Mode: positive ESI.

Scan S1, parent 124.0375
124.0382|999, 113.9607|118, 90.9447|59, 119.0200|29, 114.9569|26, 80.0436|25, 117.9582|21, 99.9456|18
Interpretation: Likely inorganic or metal-containing ion. (p = 0.80). Eluted at 203 s.

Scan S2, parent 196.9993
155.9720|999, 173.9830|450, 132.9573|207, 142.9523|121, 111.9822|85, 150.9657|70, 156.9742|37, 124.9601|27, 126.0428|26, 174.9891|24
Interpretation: Likely inorganic or metal-containing ion. (p = 0.80). Eluted at 174 s.

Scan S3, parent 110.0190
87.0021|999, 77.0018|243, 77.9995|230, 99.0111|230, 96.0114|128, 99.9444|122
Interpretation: Reads as magnesium adduct ion (MgC2H7O2Na+). (p = 0.81). Eluted at 195 s.

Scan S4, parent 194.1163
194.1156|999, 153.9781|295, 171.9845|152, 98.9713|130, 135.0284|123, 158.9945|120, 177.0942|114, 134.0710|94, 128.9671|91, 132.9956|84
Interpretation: Best ion formula, uncertain: C11H16NO2+. A better scan would help confirm this. Eluted at 196 s.

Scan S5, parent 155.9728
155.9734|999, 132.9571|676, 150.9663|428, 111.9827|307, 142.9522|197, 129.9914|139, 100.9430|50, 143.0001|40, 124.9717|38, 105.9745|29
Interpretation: Likely inorganic or metal-containing ion. (p = 0.80). Eluted at 175 s.

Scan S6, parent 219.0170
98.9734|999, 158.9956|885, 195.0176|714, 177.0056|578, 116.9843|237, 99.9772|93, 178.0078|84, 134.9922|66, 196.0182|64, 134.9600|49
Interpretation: Likely metal adduct ion. (p = 0.79). Eluted at 173 s.

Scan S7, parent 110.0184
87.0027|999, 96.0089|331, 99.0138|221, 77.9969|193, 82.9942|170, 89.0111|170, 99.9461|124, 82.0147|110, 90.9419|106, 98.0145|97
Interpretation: Reads as magnesium adduct ion (MgC2H7O2Na+). (p = 0.81). Eluted at 204 s.

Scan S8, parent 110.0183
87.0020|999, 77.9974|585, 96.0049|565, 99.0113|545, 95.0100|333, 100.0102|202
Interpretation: Reads as magnesium adduct ion (MgC2H7O2Na+). (p = 0.81). Eluted at 199 s.

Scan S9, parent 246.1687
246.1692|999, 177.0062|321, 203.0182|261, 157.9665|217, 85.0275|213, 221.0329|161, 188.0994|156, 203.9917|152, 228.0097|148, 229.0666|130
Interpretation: The ion is C12H24NO4+. A better scan would help confirm this. Much of the strong signal is not assigned to this ion. Eluted at 206 s.

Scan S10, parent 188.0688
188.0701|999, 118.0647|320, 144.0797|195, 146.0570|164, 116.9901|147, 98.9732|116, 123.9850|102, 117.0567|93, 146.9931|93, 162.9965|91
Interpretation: Neutral losses: C2H2O to 146.0570, CO2 to 144.0797. Eluted at 173 s.

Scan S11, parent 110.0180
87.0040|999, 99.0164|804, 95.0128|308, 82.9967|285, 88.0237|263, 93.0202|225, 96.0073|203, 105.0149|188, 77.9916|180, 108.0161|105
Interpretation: Neutral losses: CH4O to 77.9916. Eluted at 197 s.

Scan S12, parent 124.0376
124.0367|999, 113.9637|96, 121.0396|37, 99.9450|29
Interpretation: Likely inorganic or metal-containing ion. A better scan would help confirm this. (p = 0.77). Eluted at 199 s.

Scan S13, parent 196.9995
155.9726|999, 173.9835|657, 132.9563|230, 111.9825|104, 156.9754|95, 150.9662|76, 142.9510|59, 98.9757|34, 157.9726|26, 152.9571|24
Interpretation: Likely inorganic or metal-containing ion. (p = 0.80). Eluted at 172 s.

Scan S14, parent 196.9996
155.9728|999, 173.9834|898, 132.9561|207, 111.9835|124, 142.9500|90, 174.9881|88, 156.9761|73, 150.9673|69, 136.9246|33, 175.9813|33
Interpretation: Likely inorganic or metal-containing ion. (p = 0.80). Eluted at 176 s.

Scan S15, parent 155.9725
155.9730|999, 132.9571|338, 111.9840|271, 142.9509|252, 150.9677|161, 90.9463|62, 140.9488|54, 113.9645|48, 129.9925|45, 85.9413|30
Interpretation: Likely inorganic or metal-containing ion. (p = 0.80). Eluted at 205 s.

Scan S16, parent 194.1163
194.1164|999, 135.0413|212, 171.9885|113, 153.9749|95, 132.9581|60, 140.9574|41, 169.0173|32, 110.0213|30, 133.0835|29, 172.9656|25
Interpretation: Best ion formula, uncertain: C11H16NO2+. A better scan would help confirm this. Eluted at 181 s.

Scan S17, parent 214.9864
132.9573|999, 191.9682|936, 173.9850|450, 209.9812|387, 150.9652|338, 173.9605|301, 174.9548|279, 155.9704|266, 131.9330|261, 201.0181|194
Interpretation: Likely inorganic or metal-containing ion. (p = 0.80). Eluted at 190 s.

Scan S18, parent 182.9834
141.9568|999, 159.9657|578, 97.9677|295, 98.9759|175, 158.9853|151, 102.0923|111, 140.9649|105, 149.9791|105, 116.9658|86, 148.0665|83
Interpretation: Likely inorganic or metal-containing ion. A better scan would help confirm this. (p = 0.76). Eluted at 203 s.

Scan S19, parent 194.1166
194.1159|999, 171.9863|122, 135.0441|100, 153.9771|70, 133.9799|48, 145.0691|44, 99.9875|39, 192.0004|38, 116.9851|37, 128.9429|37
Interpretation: Best ion formula, uncertain: C11H16NO2+. A better scan would help confirm this. Eluted at 179 s.

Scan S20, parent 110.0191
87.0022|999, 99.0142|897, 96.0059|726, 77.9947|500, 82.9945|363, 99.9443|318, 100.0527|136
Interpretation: Reads as magnesium adduct ion (MgC2H7O2Na+). (p = 0.81). Eluted at 202 s.

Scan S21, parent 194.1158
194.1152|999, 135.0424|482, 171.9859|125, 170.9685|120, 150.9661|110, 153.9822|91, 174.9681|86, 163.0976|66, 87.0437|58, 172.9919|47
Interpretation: Neutral losses: C3H9N to 135.0424. Eluted at 182 s.

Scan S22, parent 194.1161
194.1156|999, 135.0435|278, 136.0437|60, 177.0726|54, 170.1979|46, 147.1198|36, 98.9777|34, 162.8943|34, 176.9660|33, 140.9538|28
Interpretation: The ion is C11H16NO2+. A better scan would help confirm this. Eluted at 184 s.

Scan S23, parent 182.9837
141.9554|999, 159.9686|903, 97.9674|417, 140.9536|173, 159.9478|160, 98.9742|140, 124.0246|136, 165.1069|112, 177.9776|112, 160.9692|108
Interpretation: Likely inorganic or metal-containing ion. (p = 0.80). Eluted at 201 s.

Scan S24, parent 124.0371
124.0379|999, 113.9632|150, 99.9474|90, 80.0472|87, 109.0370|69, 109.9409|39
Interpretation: Likely inorganic or metal-containing ion. A better scan would help confirm this. (p = 0.75). Eluted at 201 s.

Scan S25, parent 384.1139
252.0737|999, 384.1136|725 C14H18N5O8+ precursor, 234.0625|266, 162.0757|247 C6H12NO4+, 192.0495|216 C6H10NO6+, 188.0544|189 C7H10NO5+, 206.0709|177 C13H8N3+, 205.9122|162, 320.6747|154, 359.2515|139
Interpretation: Likely S-N6-succinyladenosine, O=C(O)CC(Nc1ncnc2c1ncn2C1OC(CO)C(O)C1O)C(=O)O (C14H17N5O8, [M+H]+). Likely class: Purine nucleosides. (p = 0.79). Eluted at 188 s.
Chance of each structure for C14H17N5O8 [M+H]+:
0.79 S-N6-succinyladenosine, O=C(O)CC(Nc1ncnc2c1ncn2C1OC(CO)C(O)C1O)C(=O)O
0.21 something else

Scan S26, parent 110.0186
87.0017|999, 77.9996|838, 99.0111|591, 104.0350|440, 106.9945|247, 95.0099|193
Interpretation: Reads as magnesium adduct ion (MgC2H7O2Na+). A better scan would help confirm this. (p = 0.80). Eluted at 196 s.

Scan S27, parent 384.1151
252.0706|999, 384.1125|851 C14H18N5O8+ precursor, 162.0772|327 C7H8N5+, 320.1818|176, 253.0742|157, 188.0590|151, 136.0635|131 C7H8N2O+•, 329.9761|128, 192.0482|122, 322.9074|111
Interpretation: Tentatively S-N6-succinyladenosine, O=C(O)CC(Nc1ncnc2c1ncn2C1OC(CO)C(O)C1O)C(=O)O (C14H17N5O8, [M+H]+). Likely class: Purine nucleosides. (p = 0.63). Eluted at 189 s.
Chance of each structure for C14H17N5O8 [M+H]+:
0.63 S-N6-succinyladenosine, O=C(O)CC(Nc1ncnc2c1ncn2C1OC(CO)C(O)C1O)C(=O)O
0.03 O=C(O)CN(CC(=O)O)c1ncnc2c1ncn2C1OC(CO)C(O)C1O
0.34 something else

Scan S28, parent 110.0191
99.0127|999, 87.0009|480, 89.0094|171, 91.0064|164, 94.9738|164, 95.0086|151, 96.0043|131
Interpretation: Reads as magnesium adduct ion (MgC2H7O2Na+). A better scan would help confirm this. (p = 0.80). Eluted at 193 s.

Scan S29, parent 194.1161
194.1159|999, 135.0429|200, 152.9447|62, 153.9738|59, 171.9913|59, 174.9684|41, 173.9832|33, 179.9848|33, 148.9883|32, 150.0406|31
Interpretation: The ion is C11H16NO2+. A better scan would help confirm this. Eluted at 183 s.

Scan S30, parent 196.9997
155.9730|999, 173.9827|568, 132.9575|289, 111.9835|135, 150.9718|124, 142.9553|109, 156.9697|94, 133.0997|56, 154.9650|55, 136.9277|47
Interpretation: Likely inorganic or metal-containing ion. (p = 0.80). Eluted at 206 s.

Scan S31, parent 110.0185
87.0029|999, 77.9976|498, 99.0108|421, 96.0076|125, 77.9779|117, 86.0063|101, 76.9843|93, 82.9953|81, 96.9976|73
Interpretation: Reads as magnesium adduct ion (MgC2H7O2Na+). (p = 0.81). Eluted at 203 s.

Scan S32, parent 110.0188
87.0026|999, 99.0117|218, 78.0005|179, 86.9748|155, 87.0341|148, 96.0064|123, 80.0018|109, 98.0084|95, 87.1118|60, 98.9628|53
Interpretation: Reads as magnesium adduct ion (MgC2H7O2Na+). (p = 0.81). Eluted at 193 s.

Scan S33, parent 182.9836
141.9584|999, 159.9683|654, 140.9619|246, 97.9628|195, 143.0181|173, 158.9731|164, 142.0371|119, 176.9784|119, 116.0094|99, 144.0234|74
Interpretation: Likely inorganic or metal-containing ion. A better scan would help confirm this. (p = 0.75). Eluted at 180 s.

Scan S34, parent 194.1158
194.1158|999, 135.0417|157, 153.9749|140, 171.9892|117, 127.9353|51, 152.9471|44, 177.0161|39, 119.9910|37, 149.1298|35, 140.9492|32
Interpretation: Best ion formula, uncertain: C11H16NO2+. A better scan would help confirm this. Eluted at 178 s.

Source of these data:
Species: Mus musculus
Acquired on: Bruker impact HD (Q-TOF)
Study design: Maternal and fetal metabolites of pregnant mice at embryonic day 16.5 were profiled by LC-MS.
Time: embryonic day 16.5
Dataset: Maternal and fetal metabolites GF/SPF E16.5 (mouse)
